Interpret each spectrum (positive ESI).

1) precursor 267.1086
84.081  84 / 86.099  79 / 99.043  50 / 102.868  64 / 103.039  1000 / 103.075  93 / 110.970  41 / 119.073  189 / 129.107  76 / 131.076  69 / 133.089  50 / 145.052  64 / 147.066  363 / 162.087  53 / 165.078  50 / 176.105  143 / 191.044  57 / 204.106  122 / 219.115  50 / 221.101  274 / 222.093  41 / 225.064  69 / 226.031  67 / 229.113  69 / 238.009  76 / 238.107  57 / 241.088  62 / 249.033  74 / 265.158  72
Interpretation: Best ion formula, uncertain: C11H15N4O4+. (p = 0.58). Retention 97 s.
Fragment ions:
- 191.044 C9H7N2O3+
- 176.105 C9H12N4+•
- 162.087 C5H12N3O3+
- 119.073 C8H9N+•
- 103.075 C5H11O2+
- 103.039 C4H7O3+
- 99.043 C5H7O2+
- 84.081 C5H10N+

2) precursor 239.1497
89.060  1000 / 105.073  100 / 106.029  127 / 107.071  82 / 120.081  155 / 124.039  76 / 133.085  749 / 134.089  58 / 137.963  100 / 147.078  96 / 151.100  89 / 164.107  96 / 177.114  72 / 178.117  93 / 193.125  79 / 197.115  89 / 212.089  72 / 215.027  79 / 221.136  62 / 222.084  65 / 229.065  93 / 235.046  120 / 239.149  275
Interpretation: Small ions: 164.107 C10H14NO+, 120.081 C8H10N+, 107.071 C4H11O3+, 89.060 C4H9O2+. Tentative formulas, best first: C10H23O6+ 0.32. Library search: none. Retention 98 s.

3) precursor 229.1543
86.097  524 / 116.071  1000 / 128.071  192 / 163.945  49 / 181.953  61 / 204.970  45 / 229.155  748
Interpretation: C11H21N2O3+; most likely C11H20N2O3 as [M+H]+. No structure assigned. Likely class: Carboxylic acids and derivatives. This scan alone may not settle the call. (p = 0.93). Retention 111 s.
Ranked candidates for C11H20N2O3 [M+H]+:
- H-Ile-Pro-OH, CCC(C)C(N)C(=O)N1CCCC1C(=O)O, p=17%
- Leucylproline, CC(C)CC(N)C(=O)N1CCCC1C(=O)O, p=13%
- none of these, p=70%
Fragment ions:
- 229.155 C11H21N2O3+ (precursor)
- 116.071 C5H10NO2+

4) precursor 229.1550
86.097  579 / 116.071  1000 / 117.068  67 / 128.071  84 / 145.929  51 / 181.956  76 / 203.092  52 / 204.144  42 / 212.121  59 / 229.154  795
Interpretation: C11H21N2O3+; most likely C11H20N2O3 as [M+H]+. No structure assigned. This scan alone may not settle the call. (p = 0.93). Retention 109 s.
Ranked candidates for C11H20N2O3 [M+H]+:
- H-Ile-Pro-OH, CCC(C)C(N)C(=O)N1CCCC1C(=O)O, p=17%
- Leucylproline, CC(C)CC(N)C(=O)N1CCCC1C(=O)O, p=13%
- none of these, p=70%
Fragment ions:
- 229.154 C11H21N2O3+ (precursor)
- 128.071 C6H10NO2+
- 116.071 C5H10NO2+
- 86.097 C5H12N+

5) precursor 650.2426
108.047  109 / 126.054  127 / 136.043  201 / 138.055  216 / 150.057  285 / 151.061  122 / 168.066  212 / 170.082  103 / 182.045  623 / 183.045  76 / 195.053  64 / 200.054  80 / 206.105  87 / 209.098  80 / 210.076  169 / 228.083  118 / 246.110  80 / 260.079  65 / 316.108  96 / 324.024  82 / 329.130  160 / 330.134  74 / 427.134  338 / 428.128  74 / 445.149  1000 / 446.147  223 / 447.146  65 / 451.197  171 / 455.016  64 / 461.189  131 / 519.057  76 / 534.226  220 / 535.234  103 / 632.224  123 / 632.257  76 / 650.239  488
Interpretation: Best ion formula, uncertain: C26H40N3O16+. (p = 0.63). Retention 108 s.
Fragment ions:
- 650.239 C26H40N3O16+ (precursor)
- 535.234 C24H39O13+
- 534.226 C22H36N3O12+
- 451.197 C23H31O9+
- 446.147 C15H28NO14+
- 445.149 C23H25O9+
- 428.128 C17H22N3O10+
- 427.134 C18H23N2O10+
- 316.108 C19H14N3O2+
- 228.083 C5H14N3O7+
- 210.076 C10H12NO4+
- 200.054 C8H10NO5+
- 183.045 C12H7O2+
- 182.045 C8H8NO4+
- 170.082 C8H12NO3+
- 138.055 C7H8NO2+
- 126.054 C6H8NO2+

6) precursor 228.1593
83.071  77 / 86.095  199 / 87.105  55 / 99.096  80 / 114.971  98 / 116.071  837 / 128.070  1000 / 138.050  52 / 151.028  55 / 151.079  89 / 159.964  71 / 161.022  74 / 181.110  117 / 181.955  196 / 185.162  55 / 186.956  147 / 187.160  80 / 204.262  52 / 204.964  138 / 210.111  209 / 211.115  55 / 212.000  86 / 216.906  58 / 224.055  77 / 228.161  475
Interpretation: C12H22NO3+; most likely C12H21NO3 as [M+H]+. No structure assigned. (p = 0.85). Retention 114 s.
Fragment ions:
- 228.161 C12H22NO3+ (precursor)
- 181.110 C10H15NO2+•
- 128.070 C6H10NO2+
- 116.071 C5H10NO2+

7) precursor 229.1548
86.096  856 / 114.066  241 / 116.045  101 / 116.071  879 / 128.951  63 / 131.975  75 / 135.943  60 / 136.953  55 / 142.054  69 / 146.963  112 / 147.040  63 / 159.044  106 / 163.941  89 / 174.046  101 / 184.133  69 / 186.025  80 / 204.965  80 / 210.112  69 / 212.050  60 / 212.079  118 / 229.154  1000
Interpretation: Tentatively H-Ile-Pro-OH, CCC(C)C(N)C(=O)N1CCCC1C(=O)O or a related isomer (C11H20N2O3, [M+H]+). (p = 0.53). Retention 96 s.
Ranked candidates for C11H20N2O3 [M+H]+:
- H-Ile-Pro-OH, CCC(C)C(N)C(=O)N1CCCC1C(=O)O, p=38%
- Leucylproline, CC(C)CC(N)C(=O)N1CCCC1C(=O)O, p=6%
- none of these, p=56%
Fragment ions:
- 229.154 C11H21N2O3+ (precursor)
- 184.133 C10H18NO2+
- 116.071 C5H10NO2+
- 86.096 C5H12N+

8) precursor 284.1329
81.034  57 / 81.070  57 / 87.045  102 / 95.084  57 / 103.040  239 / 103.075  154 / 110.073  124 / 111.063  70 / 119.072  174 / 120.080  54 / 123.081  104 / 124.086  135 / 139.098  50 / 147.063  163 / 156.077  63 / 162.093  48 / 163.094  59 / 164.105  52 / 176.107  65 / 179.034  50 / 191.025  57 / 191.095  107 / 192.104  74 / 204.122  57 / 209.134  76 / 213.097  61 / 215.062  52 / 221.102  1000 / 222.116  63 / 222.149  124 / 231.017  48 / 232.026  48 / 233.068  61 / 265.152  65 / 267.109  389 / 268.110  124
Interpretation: Small ions: 124.086 C6H10N3+, 123.081 C8H11O+, 120.080 C8H10N+, 81.070 C6H9+, 81.034 C5H5O+. Formula: undetermined. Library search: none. Retention 96 s.

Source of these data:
Source: Homo sapiens
Mass spectrometer: maXis
Preparation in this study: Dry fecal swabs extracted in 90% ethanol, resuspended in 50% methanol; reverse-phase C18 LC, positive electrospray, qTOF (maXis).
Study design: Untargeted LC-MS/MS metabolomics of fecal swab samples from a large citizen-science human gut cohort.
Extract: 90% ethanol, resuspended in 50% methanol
Clinical group: healthy
Material: feces
Data set: AmericanGut3K dataset
